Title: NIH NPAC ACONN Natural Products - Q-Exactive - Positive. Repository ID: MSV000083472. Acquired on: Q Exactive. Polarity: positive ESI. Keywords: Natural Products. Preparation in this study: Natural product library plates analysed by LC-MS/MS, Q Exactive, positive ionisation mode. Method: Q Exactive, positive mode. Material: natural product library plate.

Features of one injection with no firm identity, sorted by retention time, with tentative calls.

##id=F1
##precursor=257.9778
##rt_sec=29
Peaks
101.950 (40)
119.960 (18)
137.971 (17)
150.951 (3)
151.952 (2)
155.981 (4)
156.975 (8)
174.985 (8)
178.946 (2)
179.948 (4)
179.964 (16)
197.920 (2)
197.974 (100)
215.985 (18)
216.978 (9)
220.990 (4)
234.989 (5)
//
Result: Likely inorganic or metal-containing ion. Estimated probability 0.80.

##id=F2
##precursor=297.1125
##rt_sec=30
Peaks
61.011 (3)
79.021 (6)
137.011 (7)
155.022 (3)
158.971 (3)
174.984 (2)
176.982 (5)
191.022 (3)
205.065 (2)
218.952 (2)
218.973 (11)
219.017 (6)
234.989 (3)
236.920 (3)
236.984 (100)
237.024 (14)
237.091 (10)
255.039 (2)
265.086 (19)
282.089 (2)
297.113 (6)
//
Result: Ion formula C18H17O4+; adduct and structure open. This scan alone may not settle the call. Some main peaks are unassigned, so the spectrum may be mixed.

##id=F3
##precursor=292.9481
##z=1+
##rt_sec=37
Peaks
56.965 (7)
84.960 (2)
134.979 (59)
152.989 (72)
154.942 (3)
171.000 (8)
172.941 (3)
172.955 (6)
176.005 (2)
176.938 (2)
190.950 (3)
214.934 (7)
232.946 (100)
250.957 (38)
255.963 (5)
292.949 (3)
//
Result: Likely inorganic or metal-containing ion. Estimated probability 0.80.

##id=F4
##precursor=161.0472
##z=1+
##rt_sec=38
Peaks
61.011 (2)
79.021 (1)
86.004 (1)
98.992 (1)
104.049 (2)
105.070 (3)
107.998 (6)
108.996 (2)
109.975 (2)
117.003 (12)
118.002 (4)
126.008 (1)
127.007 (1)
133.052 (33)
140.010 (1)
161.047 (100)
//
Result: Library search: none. Formula: undetermined. Neutral losses: CO to 133.052. Low-mass fragments fit 104.049 C7H6N+.

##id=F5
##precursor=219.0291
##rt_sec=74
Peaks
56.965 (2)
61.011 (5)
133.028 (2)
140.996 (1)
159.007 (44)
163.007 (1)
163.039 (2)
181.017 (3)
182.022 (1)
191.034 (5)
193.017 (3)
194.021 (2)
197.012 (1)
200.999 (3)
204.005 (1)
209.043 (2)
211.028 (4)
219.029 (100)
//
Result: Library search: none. Formula: undetermined. Neutral losses: CO to 191.034, C2H4O2 to 159.007.

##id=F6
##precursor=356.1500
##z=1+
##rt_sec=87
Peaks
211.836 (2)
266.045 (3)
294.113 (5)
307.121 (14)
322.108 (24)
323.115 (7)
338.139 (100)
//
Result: Tentatively COc1ccc(C(O)c2nccc3cc(OC)c(OC)cc23)cc1OC (C20H21NO5, [M+H]+). Class: Isoquinolines and derivatives. Estimated probability 0.56.
Possible structures for C20H21NO5 [M+H]+ (probability): COc1ccc(C(O)c2nccc3cc(OC)c(OC)cc23)cc1OC, p=0.56 | something else, p=0.44
Fragment ions: 294.113 = C18H16NO3+ loss of C2H6O2 | 322.108 = C19H16NO4+ loss of CH6O | 338.139 = C20H20NO4+ loss of H2O

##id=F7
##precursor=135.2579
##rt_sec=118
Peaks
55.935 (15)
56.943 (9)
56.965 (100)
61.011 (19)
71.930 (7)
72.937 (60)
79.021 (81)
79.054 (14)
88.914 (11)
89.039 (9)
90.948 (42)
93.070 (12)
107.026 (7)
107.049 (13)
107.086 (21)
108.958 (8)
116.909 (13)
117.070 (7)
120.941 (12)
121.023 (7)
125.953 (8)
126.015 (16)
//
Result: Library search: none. Formula: undetermined.

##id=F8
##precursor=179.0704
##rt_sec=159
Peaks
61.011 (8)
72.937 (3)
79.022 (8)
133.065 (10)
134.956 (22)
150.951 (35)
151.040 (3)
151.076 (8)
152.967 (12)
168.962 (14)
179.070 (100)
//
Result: Ion formula C10H11O3+; adduct and structure open. This scan alone may not settle the call.

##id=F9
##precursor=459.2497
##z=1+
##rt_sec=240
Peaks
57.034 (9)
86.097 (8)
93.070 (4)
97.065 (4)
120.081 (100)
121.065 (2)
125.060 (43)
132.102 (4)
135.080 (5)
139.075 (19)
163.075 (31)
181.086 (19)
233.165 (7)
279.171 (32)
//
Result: Tentative composition C25H35N2O6+. Estimated probability 0.59.
Fragment ions: 57.034 = C3H5O+ | 86.097 = C5H12N+ | 93.070 = C7H9+ | 120.081 = C8H10N+ | 125.060 = C7H9O2+ | 132.102 = C6H14NO2+ | 135.080 = C9H11O+ | 139.075 = C8H11O2+ | 163.075 = C10H11O2+ | 181.086 = C10H13O3+ | 233.165 = C14H21N2O+ | 279.171 = C15H23N2O3+

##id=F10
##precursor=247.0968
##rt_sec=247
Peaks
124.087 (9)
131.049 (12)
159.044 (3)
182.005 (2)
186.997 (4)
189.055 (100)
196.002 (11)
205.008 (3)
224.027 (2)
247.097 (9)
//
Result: [M+H]+ of C14H14O4; a weak lead is 7-methoxy-8-(3-oxobutyl)chromen-2-one, COc1ccc2ccc(=O)oc2c1CCC(C)=O or something close to it. Estimated probability 0.51.
Possible structures for C14H14O4 [M+H]+ (probability): 7-methoxy-8-(3-oxobutyl)chromen-2-one, COc1ccc2ccc(=O)oc2c1CCC(C)=O, p=0.42 | something else, p=0.58
Fragment ions: 131.049 = C9H7O+ | 189.055 = C11H9O3+ loss of C3H6O | 247.097 = C14H15O4+ precursor

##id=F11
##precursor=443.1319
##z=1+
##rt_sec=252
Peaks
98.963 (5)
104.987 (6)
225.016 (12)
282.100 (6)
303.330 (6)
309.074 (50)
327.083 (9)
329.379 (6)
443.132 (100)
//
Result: Tentative composition C21H24NaO9+. Estimated probability 0.88.
Fragment ions: 225.016 = C11H6NaO4+ | 309.074 = C16H14NaO5+ | 327.083 = C16H16NaO6+ | 443.132 = C21H24NaO9+ precursor

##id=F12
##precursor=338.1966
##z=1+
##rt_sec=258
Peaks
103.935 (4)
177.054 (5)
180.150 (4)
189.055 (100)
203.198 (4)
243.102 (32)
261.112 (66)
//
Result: Ion C18H28NO5+, likely [M+NH4]+ of C18H24O5; structure open. Some main peaks are unassigned, so the spectrum may be mixed.

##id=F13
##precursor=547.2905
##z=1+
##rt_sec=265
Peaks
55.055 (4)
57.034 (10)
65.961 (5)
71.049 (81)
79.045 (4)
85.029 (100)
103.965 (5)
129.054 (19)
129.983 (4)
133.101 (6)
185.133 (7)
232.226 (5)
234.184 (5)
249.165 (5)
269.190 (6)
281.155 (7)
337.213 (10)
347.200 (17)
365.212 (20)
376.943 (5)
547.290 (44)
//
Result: Tentative composition C30H43O9+. Estimated probability 0.56.
Fragment ions: 57.034 = C3H5O+ | 71.049 = C4H7O+ | 85.029 = C4H5O2+ | 129.054 = C6H9O3+ | 133.101 = C10H13+ | 185.133 = C14H17+ | 269.190 = C19H25O+ | 365.212 = C24H29O3+ | 547.290 = C30H43O9+ precursor

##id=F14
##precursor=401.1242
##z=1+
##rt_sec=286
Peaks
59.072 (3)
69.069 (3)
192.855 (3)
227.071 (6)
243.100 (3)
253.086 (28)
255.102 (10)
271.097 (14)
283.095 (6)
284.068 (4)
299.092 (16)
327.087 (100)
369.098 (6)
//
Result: Ion C21H21O8+, likely [M+H]+ of C21H20O8; structure open. Estimated probability 0.77.
Fragment ions: 227.071 = C14H11O3+ | 253.086 = C16H13O3+ | 255.102 = C16H15O3+ | 271.097 = C16H15O4+ | 299.092 = C17H15O5+ | 327.087 = C18H15O6+ loss of C3H6O2 | 369.098 = C20H17O7+ loss of CH4O

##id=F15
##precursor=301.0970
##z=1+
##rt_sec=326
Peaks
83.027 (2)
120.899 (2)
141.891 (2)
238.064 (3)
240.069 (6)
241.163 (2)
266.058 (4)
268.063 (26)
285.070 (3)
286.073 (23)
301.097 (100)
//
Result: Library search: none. Candidate ion formulas, none certain: C19H13N2O2+, score 0.65. The first would be C19H12N2O2 as [M+H]+.

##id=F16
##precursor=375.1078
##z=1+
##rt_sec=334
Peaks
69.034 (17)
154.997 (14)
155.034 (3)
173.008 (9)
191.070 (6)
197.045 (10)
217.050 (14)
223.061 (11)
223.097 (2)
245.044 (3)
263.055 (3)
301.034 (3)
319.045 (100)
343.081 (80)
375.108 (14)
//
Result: Ion formula C19H19O8+; adduct and structure open. Estimated probability 0.99.
Fragment ions: 69.034 = C4H5O+ | 173.008 = C6H5O6+ | 191.070 = C11H11O3+ | 197.045 = C9H9O5+ | 217.050 = C12H9O4+ | 223.061 = C11H11O5+ | 319.045 = C15H11O8+ loss of C4H8 | 343.081 = C18H15O7+ loss of CH4O | 375.108 = C19H19O8+ precursor

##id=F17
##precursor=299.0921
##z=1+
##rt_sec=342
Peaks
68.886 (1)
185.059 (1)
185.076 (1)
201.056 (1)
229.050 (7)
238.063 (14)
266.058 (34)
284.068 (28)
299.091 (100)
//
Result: Tentatively 5-hydroxy-6,7-dimethoxyflavone, COc1cc2oc(-c3ccccc3)cc(=O)c2c(O)c1OC (C17H14O5, [M+H]+). Estimated probability 0.55.
Possible structures for C17H14O5 [M+H]+ (probability): 5-hydroxy-6,7-dimethoxyflavone, COc1cc2oc(-c3ccccc3)cc(=O)c2c(O)c1OC, p=0.55 | COc1cc2oc(-c3ccccc3)cc(=O)c2c(OC)c1O, p=0.03 | something else, p=0.42
Fragment ions: 229.050 = C13H9O4+ loss of C4H6O | 238.063 = C15H10O3+• | 266.058 = C16H10O4+• | 284.068 = C16H12O5+• | 299.091 = C17H15O5+ precursor

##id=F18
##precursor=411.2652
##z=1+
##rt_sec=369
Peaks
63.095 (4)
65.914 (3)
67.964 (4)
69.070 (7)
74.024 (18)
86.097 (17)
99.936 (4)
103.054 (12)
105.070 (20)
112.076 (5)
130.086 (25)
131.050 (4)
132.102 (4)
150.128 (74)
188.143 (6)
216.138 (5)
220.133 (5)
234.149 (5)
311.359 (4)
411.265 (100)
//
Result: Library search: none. Candidate ion formulas, none certain: C25H35N2O3+, score 0.53. The first would be C25H34N2O3 as [M+H]+. Under C25H35N2O3+: fragment formulas: 234.149 C14H20NO2+, 220.133 C13H18NO2+, 216.138 C14H18NO+, 188.143 C13H18N+, 150.128 C10H16N+, 132.102 C6H14NO2+, 131.050 C9H7O+, 130.086 C6H12NO2+, 112.076 C6H10NO+, 105.070 C8H9+, 103.054 C8H7+, 86.097 C5H12N+, 74.024 C2H4NO2+, 69.070 C5H9+.

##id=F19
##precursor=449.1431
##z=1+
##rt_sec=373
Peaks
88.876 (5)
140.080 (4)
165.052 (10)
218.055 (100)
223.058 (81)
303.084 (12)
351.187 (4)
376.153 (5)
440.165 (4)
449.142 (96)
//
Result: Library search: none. Candidate ion formulas, none certain: C20H26NaO10+, score 0.22. Neutral losses: C6H10O4 to 303.084.

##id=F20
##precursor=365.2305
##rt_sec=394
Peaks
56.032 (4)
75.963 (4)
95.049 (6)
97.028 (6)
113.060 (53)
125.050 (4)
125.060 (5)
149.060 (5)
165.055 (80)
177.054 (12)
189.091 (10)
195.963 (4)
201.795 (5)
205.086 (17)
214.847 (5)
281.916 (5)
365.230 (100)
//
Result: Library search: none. Candidate ion formulas, none certain: C19H34NaO5+, score 0.09. Low-mass fragments fit 125.060 C7H9O2+, 113.060 C6H9O2+, 97.028 C5H5O2+, 95.049 C6H7O+.

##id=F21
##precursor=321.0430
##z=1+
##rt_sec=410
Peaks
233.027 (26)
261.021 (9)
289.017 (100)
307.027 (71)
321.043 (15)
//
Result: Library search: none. Candidate ion formulas, none certain: C15H13O6S+, score 0.86. The first would be C15H12O6S as [M+H]+. Under C15H13O6S+: peaks explained: 307.027 C14H11O6S+, 289.017 C14H9O5S+, 261.021 C13H9O4S+, 233.027 C12H9O3S+. Neutral losses: CH4O to 289.017.

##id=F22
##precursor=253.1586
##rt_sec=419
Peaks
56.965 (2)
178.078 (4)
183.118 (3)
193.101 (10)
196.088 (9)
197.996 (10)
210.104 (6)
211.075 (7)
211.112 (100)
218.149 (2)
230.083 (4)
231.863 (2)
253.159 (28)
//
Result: Tentative composition C18H21O+. Estimated probability 0.76.
Fragment ions: 193.101 = C15H13+ loss of C3H8O | 211.112 = C15H15O+ loss of C3H6 | 253.159 = C18H21O+ precursor
